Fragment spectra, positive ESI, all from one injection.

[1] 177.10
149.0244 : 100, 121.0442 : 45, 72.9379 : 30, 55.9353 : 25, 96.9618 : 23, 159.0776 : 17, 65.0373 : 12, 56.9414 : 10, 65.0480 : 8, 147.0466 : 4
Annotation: Likely inorganic or metal-containing ion. A better scan would help confirm this. Confidence 0.78. RT 338 s.

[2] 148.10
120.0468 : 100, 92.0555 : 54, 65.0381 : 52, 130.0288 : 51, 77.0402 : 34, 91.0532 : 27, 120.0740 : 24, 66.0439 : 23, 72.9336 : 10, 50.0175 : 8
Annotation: Likely inorganic or metal-containing ion. A better scan would help confirm this. Confidence 0.78. RT 338 s.

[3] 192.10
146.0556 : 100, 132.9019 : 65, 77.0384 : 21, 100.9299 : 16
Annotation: Likely inorganic or metal-containing ion. A better scan would help confirm this. Confidence 0.78. RT 338 s.

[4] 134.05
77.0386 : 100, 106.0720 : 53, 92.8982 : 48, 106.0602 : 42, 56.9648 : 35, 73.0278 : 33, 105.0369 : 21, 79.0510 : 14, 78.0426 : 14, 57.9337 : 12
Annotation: Likely inorganic or metal-containing ion. A better scan would help confirm this. Confidence 0.78. RT 337 s.

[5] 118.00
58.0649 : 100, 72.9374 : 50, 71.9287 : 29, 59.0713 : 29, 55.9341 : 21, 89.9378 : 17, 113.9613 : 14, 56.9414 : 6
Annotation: Likely inorganic or metal-containing ion. Confidence 0.80. RT 338 s.

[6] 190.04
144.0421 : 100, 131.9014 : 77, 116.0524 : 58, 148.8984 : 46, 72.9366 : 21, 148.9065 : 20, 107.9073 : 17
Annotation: Likely inorganic or metal-containing ion. A better scan would help confirm this. Confidence 0.78. RT 337 s.

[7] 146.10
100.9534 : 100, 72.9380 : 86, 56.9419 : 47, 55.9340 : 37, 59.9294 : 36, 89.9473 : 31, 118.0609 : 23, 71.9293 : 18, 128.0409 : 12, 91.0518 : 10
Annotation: Likely inorganic or metal-containing ion. A better scan would help confirm this. Confidence 0.78. RT 338 s.

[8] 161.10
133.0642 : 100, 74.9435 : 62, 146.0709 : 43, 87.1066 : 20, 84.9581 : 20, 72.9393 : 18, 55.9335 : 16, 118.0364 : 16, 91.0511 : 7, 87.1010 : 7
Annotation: Likely inorganic or metal-containing ion. A better scan would help confirm this. Confidence 0.78. RT 338 s.

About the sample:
Organism: Mus musculus
Acquired on: ABI Sciex 5600 TripleTOF
Genotype: Ahr heterozygous (Ahr+/-)
Material: serum
Treatment: none (chow diet)
This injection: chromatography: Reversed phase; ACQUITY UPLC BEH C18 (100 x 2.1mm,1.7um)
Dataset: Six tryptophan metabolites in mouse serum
